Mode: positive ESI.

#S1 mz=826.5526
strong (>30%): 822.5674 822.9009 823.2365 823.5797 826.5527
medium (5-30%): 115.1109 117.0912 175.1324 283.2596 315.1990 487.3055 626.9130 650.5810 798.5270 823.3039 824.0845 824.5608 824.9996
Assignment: Fragments with one fitting formula: 117.0912 C6H13O2+. tR 9.9 min.

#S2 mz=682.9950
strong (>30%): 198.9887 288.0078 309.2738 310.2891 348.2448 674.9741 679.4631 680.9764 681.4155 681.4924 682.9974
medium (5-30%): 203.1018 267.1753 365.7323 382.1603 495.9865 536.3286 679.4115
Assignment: Unknown. tR 10.1 min.

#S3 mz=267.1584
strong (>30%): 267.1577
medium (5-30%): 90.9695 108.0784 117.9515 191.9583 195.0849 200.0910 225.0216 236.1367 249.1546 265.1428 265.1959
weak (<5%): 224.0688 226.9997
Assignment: Best ion formula, uncertain: C15H23O4+. A better scan would help confirm this. tR 10.4 min.
